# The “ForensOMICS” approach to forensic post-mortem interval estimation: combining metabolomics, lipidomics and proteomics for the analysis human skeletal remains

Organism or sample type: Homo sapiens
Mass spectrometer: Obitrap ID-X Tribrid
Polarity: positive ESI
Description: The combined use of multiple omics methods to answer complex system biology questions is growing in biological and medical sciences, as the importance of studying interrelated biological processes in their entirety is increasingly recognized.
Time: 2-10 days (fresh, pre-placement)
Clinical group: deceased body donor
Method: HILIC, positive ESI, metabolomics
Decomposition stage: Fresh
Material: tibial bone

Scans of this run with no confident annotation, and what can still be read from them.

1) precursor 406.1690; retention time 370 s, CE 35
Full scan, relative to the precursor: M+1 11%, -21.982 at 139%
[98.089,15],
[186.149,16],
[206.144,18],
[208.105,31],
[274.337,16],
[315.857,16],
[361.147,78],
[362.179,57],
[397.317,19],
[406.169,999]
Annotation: Ion C16H25N5NaO6+, likely [M+Na]+ of C16H25N5O6; structure open. Another ion of the same compound would help confirm this.
Peak formulas, by exact mass: 208.105 = C8H15N3NaO2+ | 361.147 = C15H22N4NaO5+ (loss of CH3NO) | 362.179 = C15H25N5NaO4+ (loss of CO2) | 406.169 = C16H25N5NaO6+ precursor

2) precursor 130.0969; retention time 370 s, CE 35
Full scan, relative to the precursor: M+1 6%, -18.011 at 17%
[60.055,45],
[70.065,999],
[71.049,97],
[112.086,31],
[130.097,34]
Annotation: Ion C5H12N3O+, likely [M+H]+ of C5H11N3O; structure open.
Peak formulas, by exact mass: 70.065 = C4H8N+ (loss of CH4N2O) | 71.049 = C4H7O+ (loss of CH5N3) | 130.097 = C5H12N3O+ precursor
Structure candidates for C5H11N3O [M+H]+, most likely first: 4-guanidinobutanal, N=C(N)NCCCC=O: 0.30 | 2-hydroxypyrrolidine-1-carboximidamide, N=C(N)N1CCCC1O: 0.15 | other: 0.55

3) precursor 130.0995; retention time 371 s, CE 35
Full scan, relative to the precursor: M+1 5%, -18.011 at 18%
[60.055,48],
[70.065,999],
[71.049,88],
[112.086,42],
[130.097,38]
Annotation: Ion C5H12N3O+, likely [M+H]+ of C5H11N3O; structure open.
Peak formulas, by exact mass: 70.065 = C4H8N+ (loss of CH4N2O) | 71.049 = C4H7O+ (loss of CH5N3) | 112.086 = C5H10N3+ (loss of H2O) | 130.097 = C5H12N3O+ precursor

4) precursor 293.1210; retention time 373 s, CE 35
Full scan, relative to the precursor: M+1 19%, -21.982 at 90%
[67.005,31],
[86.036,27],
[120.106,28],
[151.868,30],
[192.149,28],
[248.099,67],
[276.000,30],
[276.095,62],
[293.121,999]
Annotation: Ion C11H18N4NaO4+, likely [M+Na]+ of C11H18N4O4; structure open. Class: Carboxylic acids and derivatives. Another ion of the same compound would help confirm this.
Peak formulas, by exact mass: 67.005 = C3HNO+• | 248.099 = C10H15N3NaO3+ (loss of CH3NO) | 276.095 = C11H15N3NaO4+ (loss of NH3) | 293.121 = C11H18N4NaO4+ precursor

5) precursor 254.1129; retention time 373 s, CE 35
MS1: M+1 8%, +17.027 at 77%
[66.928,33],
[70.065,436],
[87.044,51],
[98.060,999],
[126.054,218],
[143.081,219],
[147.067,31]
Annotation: [M+H]+ of C11H15N3O4; a weak lead is O=C1CCC(NC(=O)CN2CCCC2=O)C(=O)N1 or something close to it. Class: Carboxylic acids and derivatives.
Peak formulas, by exact mass: 70.065 = C4H8N+ | 87.044 = C4H7O2+ | 98.060 = C5H8NO+ | 126.054 = C6H8NO2+ | 143.081 = C6H11N2O2+
Structure candidates for C11H15N3O4 [M+H]+, most likely first: O=C1CCC(NC(=O)CN2CCCC2=O)C(=O)N1: 0.54 | other: 0.46

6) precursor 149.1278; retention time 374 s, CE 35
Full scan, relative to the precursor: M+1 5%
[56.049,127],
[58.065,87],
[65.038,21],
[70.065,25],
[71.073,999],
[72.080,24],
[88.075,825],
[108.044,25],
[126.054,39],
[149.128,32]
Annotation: Ion C6H17N2O2+, likely [M+H]+ of C6H16N2O2; structure open.
Peak formulas, by exact mass: 56.049 = C3H6N+ (loss of C3H11NO2) | 58.065 = C3H8N+ (loss of C3H9NO2) | 88.075 = C4H10NO+ (loss of C2H7NO) | 149.128 = C6H17N2O2+ precursor
Structure candidates for C6H16N2O2 [M+H]+, most likely first: N,N,N',N'-tetramethylethane-1,2-diamine oxide, C[N+](C)([O-])CC[N+](C)(C)[O-] (in silico): 0.19 | N'-ethyl-N-methylpropane-1,3-diamine oxide, CC[NH+]([O-])CCC[NH+](C)[O-]: 0.08 | N-ethyl-N-[2-[ethyl(hydroxy)amino]ethyl]hydroxylamine, CCN(O)CCN(O)CC: 0.07 | other: 0.66

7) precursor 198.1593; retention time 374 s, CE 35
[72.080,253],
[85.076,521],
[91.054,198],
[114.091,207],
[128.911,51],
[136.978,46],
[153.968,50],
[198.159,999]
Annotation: Ion C10H20N3O+, likely [M+H]+ of C10H19N3O; structure open.
Peak formulas, by exact mass: 72.080 = C4H10N+ | 85.076 = C4H9N2+ | 91.054 = C7H7+ | 114.091 = C6H12NO+ (loss of C4H8N2) | 198.159 = C10H20N3O+ precursor

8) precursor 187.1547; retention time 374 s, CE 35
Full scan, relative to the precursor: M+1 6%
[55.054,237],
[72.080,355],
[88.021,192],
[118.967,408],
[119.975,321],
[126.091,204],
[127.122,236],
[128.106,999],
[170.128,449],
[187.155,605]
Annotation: [M+H]+ of C8H18N4O; best candidate, uncertain: C3:0 Agmatine, CCC(=O)NCCCCNC(=N)N.
Peak formulas, by exact mass: 55.054 = C4H7+ | 72.080 = C4H10N+ | 126.091 = C7H12NO+ (loss of CH7N3) | 127.122 = C7H15N2+ (loss of CH4N2O) | 128.106 = C7H14NO+ (loss of CH5N3) | 170.128 = C8H16N3O+ (loss of NH3) | 187.155 = C8H19N4O+ precursor
Structure candidates for C8H18N4O [M+H]+, most likely first: C3:0 Agmatine, CCC(=O)NCCCCNC(=N)N: 0.64 | other: 0.36

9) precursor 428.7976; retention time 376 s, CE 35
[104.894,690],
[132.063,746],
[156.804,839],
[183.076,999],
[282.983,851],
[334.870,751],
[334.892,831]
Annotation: Reads as inorganic or metal-containing ion. The spectrum may be mixed.

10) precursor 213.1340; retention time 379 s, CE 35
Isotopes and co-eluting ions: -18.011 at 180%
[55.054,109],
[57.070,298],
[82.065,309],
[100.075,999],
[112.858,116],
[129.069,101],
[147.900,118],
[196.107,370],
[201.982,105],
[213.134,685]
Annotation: Ion C9H17N4O2+, likely [M+H]+ of C9H16N4O2; structure open.
Peak formulas, by exact mass: 55.054 = C4H7+ | 57.070 = C4H9+ | 82.065 = C5H8N+ | 100.075 = C5H10NO+ | 196.107 = C9H14N3O2+ (loss of NH3) | 213.134 = C9H17N4O2+ precursor

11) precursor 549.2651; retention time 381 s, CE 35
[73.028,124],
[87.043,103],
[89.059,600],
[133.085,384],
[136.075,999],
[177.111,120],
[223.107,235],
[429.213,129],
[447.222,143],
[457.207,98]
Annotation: Ion C25H37N6O8+, likely [M+NH4]+ of C25H33N5O8; structure open. The spectrum may be mixed.
Peak formulas, by exact mass: 73.028 = C3H5O2+ | 87.043 = C4H7O2+ | 89.059 = C4H9O2+ | 133.085 = C6H13O3+ | 136.075 = C8H10NO+ | 177.111 = C8H17O4+ | 223.107 = C11H15N2O3+ | 447.222 = C22H31N4O6+ | 457.207 = C23H29N4O6+ (loss of C2H8N2O2)

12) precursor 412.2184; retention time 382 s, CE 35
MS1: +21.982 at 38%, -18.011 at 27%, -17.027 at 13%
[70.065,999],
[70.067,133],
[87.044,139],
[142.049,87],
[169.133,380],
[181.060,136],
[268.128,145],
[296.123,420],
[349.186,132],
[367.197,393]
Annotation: Mass differences fit CH3NO to 367.197. Formula: undetermined. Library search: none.

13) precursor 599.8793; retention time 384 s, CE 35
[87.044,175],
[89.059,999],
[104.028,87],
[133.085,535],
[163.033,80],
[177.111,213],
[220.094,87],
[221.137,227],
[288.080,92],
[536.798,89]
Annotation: Formula: undetermined. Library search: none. The spectrum may be mixed.

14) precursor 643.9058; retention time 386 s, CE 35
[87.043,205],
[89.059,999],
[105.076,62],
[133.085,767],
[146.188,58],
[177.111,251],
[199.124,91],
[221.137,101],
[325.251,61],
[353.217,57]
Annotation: Formula: undetermined. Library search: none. The spectrum may be mixed.

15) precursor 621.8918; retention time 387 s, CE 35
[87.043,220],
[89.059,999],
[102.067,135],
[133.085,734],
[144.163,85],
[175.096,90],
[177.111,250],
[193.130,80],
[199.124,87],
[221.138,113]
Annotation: Formula: undetermined. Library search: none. The spectrum may be mixed.

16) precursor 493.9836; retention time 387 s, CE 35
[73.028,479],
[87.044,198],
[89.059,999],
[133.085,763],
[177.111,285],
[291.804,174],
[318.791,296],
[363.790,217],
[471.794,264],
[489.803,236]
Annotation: Formula: undetermined. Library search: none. The spectrum may be mixed.

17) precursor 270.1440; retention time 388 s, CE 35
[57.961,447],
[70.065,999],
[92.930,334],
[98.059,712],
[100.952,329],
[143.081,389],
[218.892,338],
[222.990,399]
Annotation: Tentative composition C12H20N3O4+. Class: Carboxylic acids and derivatives.
Peak formulas, by exact mass: 70.065 = C4H8N+ | 98.059 = C5H8NO+ | 143.081 = C6H11N2O2+
Structure candidates for C12H19N3O4 [M+H]+, most likely first: Pro-Pro-Gly, O=C(O)CNC(=O)C1CCCN1C(=O)C1CCCN1: 0.49 | other: 0.51

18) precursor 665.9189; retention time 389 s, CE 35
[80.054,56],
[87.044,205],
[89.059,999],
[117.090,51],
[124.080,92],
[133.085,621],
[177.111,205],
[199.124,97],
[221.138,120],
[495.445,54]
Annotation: Formula: undetermined. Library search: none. The spectrum may be mixed.

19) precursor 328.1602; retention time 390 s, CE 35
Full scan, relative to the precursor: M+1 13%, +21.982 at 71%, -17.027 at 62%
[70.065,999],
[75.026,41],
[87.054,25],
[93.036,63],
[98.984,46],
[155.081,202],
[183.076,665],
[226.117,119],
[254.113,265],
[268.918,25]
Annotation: Ion C13H22N5O5+, likely [M+H]+ of C13H21N5O5; structure open.
Peak formulas, by exact mass: 70.065 = C4H8N+ | 155.081 = C7H11N2O2+ | 183.076 = C8H11N2O3+ | 226.117 = C10H16N3O3+ | 254.113 = C11H16N3O4+ (loss of C2H6N2O)
Structure candidates for C13H21N5O5 [M+H]+, most likely first: CC(NC(=O)C1CCCN1C(=O)CNC=O)C(=O)NCC(N)=O (in silico): 0.19 | other: 0.81

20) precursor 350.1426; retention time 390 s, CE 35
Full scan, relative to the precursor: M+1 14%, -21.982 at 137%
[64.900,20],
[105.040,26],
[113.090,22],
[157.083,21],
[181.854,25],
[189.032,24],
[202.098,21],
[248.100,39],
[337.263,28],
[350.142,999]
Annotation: Tentative composition C13H21N5NaO5+. Another ion of the same compound would help confirm this.

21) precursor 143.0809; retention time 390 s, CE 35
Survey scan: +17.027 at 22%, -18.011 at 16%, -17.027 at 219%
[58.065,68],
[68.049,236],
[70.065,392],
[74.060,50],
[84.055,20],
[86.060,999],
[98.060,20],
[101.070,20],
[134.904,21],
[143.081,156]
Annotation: Ion C6H11N2O2+, likely [M+H]+ of C6H10N2O2; structure open.
Peak formulas, by exact mass: 58.065 = C3H8N+ (loss of C3H3NO2) | 68.049 = C4H6N+ (loss of C2H5NO2) | 70.065 = C4H8N+ (loss of C2H3NO2) | 74.060 = C3H8NO+ (loss of C3H3NO) | 86.060 = C4H8NO+ (loss of C2H3NO) | 143.081 = C6H11N2O2+ precursor

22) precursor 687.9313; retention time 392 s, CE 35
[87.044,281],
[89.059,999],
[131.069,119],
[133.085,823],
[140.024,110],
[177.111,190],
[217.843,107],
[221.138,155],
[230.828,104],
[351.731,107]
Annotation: Formula: undetermined. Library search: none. The spectrum may be mixed.

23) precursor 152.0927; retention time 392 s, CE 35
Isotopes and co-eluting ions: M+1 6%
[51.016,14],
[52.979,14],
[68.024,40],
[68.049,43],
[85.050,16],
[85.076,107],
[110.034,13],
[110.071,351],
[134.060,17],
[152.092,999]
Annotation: Ion C6H10N5+, likely [M+H]+ of C6H9N5; structure open.
Peak formulas, by exact mass: 68.049 = C4H6N+ (loss of C2H4N4) | 85.076 = C4H9N2+ (loss of C2HN3) | 110.071 = C5H8N3+ (loss of CH2N2) | 152.092 = C6H10N5+ precursor
Structure candidates for C6H9N5 [M+H]+, most likely first: 6-cyclopropyl-1,3,5-triazine-2,4-diamine, Nc1nc(N)nc(C2CC2)n1: 0.07 | 6-prop-1-en-2-yl-1,3,5-triazine-2,4-diamine, C=C(C)c1nc(N)nc(N)n1: 0.06 | N=c1nc(N)nc2n1CCC2 (in silico): 0.03 | other: 0.84

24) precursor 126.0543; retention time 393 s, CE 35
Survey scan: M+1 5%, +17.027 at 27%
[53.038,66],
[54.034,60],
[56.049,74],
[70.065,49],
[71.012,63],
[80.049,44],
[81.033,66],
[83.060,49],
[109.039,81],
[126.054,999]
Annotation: Ion C6H8NO2+, likely [M+H]+ of C6H7NO2; structure open.
Peak formulas, by exact mass: 53.038 = C4H5+ (loss of C2H3NO2) | 54.034 = C3H4N+ (loss of C3H4O2) | 56.049 = C3H6N+ (loss of C3H2O2) | 70.065 = C4H8N+ (loss of C2O2) | 71.012 = C3H3O2+ (loss of C3H5N) | 80.049 = C5H6N+ (loss of CH2O2) | 81.033 = C5H5O+ (loss of CH3NO) | 126.054 = C6H8NO2+ precursor
Structure candidates for C6H7NO2 [M+H]+, most likely first: 2-methyl-4H-1,4-oxazepin-5-one, CC1=CNC(=O)C=CO1: 0.06 | Cc1occc(=O)c1N (in silico): 0.04 | Cc1c(N)occc1=O (in silico): 0.03 | other: 0.87

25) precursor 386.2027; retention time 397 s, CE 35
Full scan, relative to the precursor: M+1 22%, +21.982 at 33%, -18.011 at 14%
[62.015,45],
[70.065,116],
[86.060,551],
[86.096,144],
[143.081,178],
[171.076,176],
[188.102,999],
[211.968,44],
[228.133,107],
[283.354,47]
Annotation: Formula: undetermined. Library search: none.

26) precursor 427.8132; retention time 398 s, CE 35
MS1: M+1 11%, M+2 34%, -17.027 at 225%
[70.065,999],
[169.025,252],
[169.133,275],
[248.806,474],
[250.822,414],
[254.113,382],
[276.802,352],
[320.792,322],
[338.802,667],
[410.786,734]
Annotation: Reads as inorganic or metal-containing ion. This scan alone may not settle the call.

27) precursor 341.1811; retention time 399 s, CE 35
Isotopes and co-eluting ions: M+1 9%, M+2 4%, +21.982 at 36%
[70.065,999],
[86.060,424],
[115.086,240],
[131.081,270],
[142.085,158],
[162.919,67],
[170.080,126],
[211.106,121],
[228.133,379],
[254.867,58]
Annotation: Candidate ion formulas, none certain: C15H25N4O5+, score 0.50. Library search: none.

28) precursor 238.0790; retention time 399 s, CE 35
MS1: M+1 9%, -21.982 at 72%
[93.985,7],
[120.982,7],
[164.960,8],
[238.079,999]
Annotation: Composition C8H13N3NaO4+; not identified further. Another ion of the same compound would help confirm this.

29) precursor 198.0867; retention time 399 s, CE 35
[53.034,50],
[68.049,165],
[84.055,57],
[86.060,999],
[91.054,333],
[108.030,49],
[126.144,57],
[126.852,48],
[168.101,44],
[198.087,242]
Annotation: Ion C8H12N3O3+, likely [M+H]+ of C8H11N3O3; structure open.
Peak formulas, by exact mass: 68.049 = C4H6N+ | 84.055 = C3H6N3+ | 86.060 = C4H8NO+ | 91.054 = C7H7+ | 198.087 = C8H12N3O3+ precursor
Structure candidates for C8H11N3O3 [M+H]+, most likely first: 4-hydroxy-N-(1,2-oxazol-4-yl)pyrrolidine-2-carboxamide, O=C(Nc1cnoc1)C1CC(O)CN1: 0.10 | 4-hydroxy-N-(1,2-oxazol-3-yl)pyrrolidine-2-carboxamide, O=C(Nc1ccon1)C1CC(O)CN1: 0.07 | Cc1noc(C2CC(O)CN2C=O)n1 (in silico): 0.04 | other: 0.79

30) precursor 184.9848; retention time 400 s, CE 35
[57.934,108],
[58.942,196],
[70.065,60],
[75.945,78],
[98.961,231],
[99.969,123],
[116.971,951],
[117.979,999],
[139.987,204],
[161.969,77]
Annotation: Reads as inorganic or metal-containing ion.

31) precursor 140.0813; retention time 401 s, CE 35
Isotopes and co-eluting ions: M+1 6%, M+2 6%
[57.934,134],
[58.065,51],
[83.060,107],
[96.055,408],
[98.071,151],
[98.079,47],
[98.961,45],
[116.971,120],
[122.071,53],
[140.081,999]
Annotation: Ion C6H10N3O+, likely [M+H]+ of C6H9N3O; structure open.
Peak formulas, by exact mass: 58.065 = C3H8N+ (loss of C3H2N2O) | 83.060 = C4H7N2+ (loss of C2H3NO) | 96.055 = C4H6N3+ (loss of C2H4O) | 98.071 = C4H8N3+ (loss of C2H2O) | 122.071 = C6H8N3+ (loss of H2O) | 140.081 = C6H10N3O+ precursor
Structure candidates for C6H9N3O [M+H]+, most likely first: 1-(2-amino-1H-imidazol-5-yl)propan-2-one, CC(=O)Cc1cnc(N)[nH]1: 0.21 | other: 0.79

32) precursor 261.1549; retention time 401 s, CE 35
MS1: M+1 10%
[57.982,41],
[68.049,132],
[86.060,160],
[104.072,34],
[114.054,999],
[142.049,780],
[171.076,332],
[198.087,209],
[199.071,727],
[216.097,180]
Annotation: Tentative composition C10H21N4O4+. Class: Carboxylic acids and derivatives.
Peak formulas, by exact mass: 68.049 = C4H6N+ | 86.060 = C4H8NO+ | 114.054 = C5H8NO2+ | 142.049 = C6H8NO3+ | 171.076 = C7H11N2O3+ (loss of C3H10N2O) | 198.087 = C8H12N3O3+ (loss of C2H9NO) | 216.097 = C8H14N3O4+ (loss of C2H7N)

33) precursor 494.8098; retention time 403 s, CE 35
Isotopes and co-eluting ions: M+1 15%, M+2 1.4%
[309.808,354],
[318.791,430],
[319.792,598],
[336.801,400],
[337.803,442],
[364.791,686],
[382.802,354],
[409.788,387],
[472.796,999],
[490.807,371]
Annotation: Reads as inorganic or metal-containing ion.

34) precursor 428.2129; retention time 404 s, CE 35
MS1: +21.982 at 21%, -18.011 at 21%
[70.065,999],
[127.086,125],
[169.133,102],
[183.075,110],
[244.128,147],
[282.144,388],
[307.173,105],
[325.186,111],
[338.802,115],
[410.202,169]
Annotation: Mass differences fit H2O to 410.202. Formula: undetermined. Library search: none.
